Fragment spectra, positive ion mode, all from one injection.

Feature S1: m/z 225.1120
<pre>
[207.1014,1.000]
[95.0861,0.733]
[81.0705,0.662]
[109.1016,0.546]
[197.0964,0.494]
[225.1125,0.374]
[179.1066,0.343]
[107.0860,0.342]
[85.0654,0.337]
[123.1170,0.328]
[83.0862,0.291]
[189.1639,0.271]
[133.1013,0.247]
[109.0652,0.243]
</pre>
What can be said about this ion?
C12H17O4+; most likely C12H16O4 as [M+H]+. No structure assigned. Retention 9.8 min.
Assigned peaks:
  81.0705: C6H9+
  83.0862: C6H11+
  85.0654: C5H9O+
  95.0861: C7H11+
  107.0860: C8H11+
  109.0652: C7H9O+
  109.1016: C8H13+
  123.1170: C9H15+
  133.1013: C10H13+ (C2H4O4 lost)
  179.1066: C11H15O2+ (CH2O2 lost)
  207.1014: C12H15O3+ (H2O lost)
  225.1125: C12H17O4+ precursor

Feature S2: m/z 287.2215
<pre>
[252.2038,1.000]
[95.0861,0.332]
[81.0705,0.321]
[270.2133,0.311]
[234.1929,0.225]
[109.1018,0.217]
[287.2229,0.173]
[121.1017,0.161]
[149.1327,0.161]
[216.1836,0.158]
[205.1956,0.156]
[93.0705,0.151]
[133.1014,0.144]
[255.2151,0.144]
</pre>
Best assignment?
Composition C16H31O4+; not identified further. Retention 10.0 min.
Assigned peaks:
  81.0705: C6H9+
  93.0705: C7H9+
  95.0861: C7H11+
  109.1018: C8H13+
  121.1017: C9H13+
  133.1014: C10H13+
  149.1327: C11H17+
  205.1956: C15H25+ (CH6O4 lost)
  287.2229: C16H31O4+ precursor

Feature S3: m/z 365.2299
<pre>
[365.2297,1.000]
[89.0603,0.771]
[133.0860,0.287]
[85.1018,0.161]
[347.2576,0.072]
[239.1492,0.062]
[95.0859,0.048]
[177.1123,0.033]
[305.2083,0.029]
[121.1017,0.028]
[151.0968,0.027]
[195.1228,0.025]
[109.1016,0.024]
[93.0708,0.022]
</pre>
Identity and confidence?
C19H34NaO5+; most likely C19H34O5 as [M+Na]+. No structure assigned. This ion alone may not settle the call. Retention 10.0 min.
Assigned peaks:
  85.1018: C6H13+
  95.0859: C7H11+
  365.2297: C19H34NaO5+ precursor

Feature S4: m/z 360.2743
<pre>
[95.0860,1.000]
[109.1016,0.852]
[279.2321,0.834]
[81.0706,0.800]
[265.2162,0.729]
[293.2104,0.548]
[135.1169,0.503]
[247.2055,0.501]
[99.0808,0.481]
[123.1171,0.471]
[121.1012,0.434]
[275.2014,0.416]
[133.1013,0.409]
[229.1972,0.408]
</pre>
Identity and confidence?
Ion formula probably C19H38NO5+. Retention 10.1 min.
Assigned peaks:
  81.0706: C6H9+
  95.0860: C7H11+
  99.0808: C6H11O+
  109.1016: C8H13+
  121.1012: C9H13+
  123.1171: C9H15+
  133.1013: C10H13+
  135.1169: C10H15+
  247.2055: C17H27O+
  265.2162: C17H29O2+ (C2H9NO3 lost)
  275.2014: C18H27O2+ (CH11NO3 lost)
  279.2321: C18H31O2+ (CH7NO3 lost)

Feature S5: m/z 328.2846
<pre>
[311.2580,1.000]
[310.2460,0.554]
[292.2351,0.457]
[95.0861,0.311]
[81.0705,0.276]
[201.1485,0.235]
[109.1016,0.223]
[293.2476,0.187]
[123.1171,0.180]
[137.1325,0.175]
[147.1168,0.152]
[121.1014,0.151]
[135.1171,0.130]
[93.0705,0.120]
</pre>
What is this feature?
C19H38NO3+; most likely C19H34O3 as [M+NH4]+. No structure assigned. Retention 10.2 min.
Assigned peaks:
  81.0705: C6H9+
  93.0705: C7H9+
  95.0861: C7H11+
  109.1016: C8H13+
  121.1014: C9H13+
  123.1171: C9H15+
  135.1171: C10H15+
  137.1325: C10H17+
  147.1168: C11H15+
  201.1485: C11H21O3+
  293.2476: C19H33O2+ (H2O + NH3 lost)

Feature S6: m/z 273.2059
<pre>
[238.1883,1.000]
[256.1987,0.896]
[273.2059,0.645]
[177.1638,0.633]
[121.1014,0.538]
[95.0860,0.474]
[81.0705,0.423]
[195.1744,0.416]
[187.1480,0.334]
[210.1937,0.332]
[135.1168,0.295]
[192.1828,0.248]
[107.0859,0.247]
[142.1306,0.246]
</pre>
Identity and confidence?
Composition C15H29O4+; not identified further. Retention 10.2 min.
Assigned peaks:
  81.0705: C6H9+
  95.0860: C7H11+
  107.0859: C8H11+
  121.1014: C9H13+
  135.1168: C10H15+
  177.1638: C13H21+ (C2H8O4 lost)
  187.1480: C14H19+ (CH10O4 lost)
  195.1744: C13H23O+ (C2H6O3 lost)
  273.2059: C15H29O4+ precursor

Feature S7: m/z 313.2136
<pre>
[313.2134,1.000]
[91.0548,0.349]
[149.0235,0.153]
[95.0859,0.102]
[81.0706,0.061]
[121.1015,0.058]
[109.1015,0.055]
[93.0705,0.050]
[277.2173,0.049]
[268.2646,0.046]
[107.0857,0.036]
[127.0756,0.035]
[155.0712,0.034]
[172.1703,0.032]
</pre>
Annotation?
C19H30NaO2+; most likely C19H30O2 as [M+Na]+. No structure assigned. This ion alone may not settle the call. Retention 10.8 min.
Assigned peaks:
  81.0706: C6H9+
  91.0548: C7H7+
  93.0705: C7H9+
  95.0859: C7H11+
  107.0857: C8H11+
  109.1015: C8H13+
  121.1015: C9H13+
  127.0756: C7H11O2+
  277.2173: C18H29O2+ (CHNa lost)
  313.2134: C19H30NaO2+ precursor

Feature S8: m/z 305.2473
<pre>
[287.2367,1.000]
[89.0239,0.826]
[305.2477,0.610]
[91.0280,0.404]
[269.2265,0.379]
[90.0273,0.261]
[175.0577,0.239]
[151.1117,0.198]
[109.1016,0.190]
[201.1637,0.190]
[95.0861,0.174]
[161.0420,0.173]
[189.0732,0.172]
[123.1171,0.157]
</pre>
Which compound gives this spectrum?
Composition C20H33O2+; not identified further. Retention 10.8 min.

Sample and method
MS platform: Q Exactive
Run type: blank
Project: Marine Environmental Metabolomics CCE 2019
